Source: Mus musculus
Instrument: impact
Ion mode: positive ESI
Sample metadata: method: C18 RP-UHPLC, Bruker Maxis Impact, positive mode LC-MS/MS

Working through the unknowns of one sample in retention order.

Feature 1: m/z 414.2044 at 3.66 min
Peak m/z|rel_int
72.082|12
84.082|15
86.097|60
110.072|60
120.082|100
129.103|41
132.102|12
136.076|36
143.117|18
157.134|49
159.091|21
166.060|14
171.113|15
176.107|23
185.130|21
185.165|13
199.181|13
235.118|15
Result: Tentative formulas, best first: C22H28N3O5+ (score 0.44, explains 89%). By mass alone: 86.097 C5H12N+, 84.082 C5H10N+, 72.082 C4H10N+. Possible markers: 86.097 (leucine or isoleucine immonium).

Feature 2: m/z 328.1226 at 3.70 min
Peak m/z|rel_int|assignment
84.081|12|C5H10N+
110.072|100|
120.080|19|
130.051|28|C5H8NO3+
130.065|32|C9H8N+
130.084|12|
141.001|56|C6H5O2S+
148.087|13|
159.091|17|
162.023|22|C5H8NO3S+
163.076|63|C10H11O2+
164.084|45|C10H12O2+•
167.017|23|C8H7O2S+
170.061|12|C11H8NO+
193.108|28|C8H17O5+
197.063|93|C10H13O2S+
223.079|17|C12H15O2S+
270.110|12|
Result: Likely formula C15H21NO5S ([M+H]+, ion C15H22NO5S+). This scan alone may not settle the call.

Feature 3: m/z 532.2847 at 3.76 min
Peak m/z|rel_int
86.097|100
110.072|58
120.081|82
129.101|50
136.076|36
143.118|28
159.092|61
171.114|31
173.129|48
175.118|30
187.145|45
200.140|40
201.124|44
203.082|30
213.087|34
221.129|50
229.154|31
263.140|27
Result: By mass alone: 86.097 C5H12N+. Possible markers: 86.097 (leucine or isoleucine immonium).

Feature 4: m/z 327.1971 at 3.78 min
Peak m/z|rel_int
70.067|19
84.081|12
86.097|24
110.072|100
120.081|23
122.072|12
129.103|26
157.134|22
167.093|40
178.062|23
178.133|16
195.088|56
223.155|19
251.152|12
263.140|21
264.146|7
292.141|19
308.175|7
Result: By mass alone: 86.097 C5H12N+, 84.081 C5H10N+. Possible markers: 86.097 (leucine or isoleucine immonium).

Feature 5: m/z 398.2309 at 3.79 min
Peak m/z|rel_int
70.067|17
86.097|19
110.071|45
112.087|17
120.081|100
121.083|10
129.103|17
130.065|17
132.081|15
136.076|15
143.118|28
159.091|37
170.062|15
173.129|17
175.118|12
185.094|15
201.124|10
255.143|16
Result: By mass alone: 132.081 C9H10N+, 130.065 C9H8N+, 86.097 C5H12N+. Possible markers: 130.065 (indole methylene), 86.097 (leucine or isoleucine immonium).

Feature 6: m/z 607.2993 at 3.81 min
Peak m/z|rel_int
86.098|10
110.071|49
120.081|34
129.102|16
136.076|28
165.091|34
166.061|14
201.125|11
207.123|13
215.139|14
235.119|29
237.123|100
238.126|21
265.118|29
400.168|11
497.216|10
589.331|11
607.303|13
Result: By mass alone: 86.098 C5H12N+.

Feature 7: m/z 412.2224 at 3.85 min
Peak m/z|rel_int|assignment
70.067|8|
86.097|12|C5H12N+
104.053|8|
120.081|100|
121.085|8|
125.068|8|
129.102|12|
130.084|12|
132.080|8|
132.103|8|C6H14NO2+
143.118|16|C7H15N2O+
153.067|11|C7H9N2O2+
159.056|11|C9H7N2O+
159.092|27|C10H11N2+
166.084|8|
219.150|8|C13H19N2O+
256.143|9|
263.139|13|C14H19N2O3+
Result: Likely formula C23H29N3O4 ([M+H]+, ion C23H30N3O4+).
Possible structures for C23H29N3O4 [M+H]+ (probability): Val-Phe-Phe, CC(C)C(N)C(=O)NC(Cc1ccccc1)C(=O)NC(Cc1ccccc1)C(=O)O (0.11); Phe-Phe-Val, CC(C)C(NC(=O)C(Cc1ccccc1)NC(=O)C(N)Cc1ccccc1)C(=O)O (0.07); Phe-Val-Phe, CC(C)C(NC(=O)C(N)Cc1ccccc1)C(=O)NC(Cc1ccccc1)C(=O)O (0.05); not listed (0.77)

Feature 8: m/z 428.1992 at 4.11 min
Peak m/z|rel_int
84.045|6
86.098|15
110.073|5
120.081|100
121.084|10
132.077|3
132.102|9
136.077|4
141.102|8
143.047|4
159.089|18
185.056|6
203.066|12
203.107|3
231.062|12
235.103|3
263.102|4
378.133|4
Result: By mass alone: 84.045 C4H6NO+.
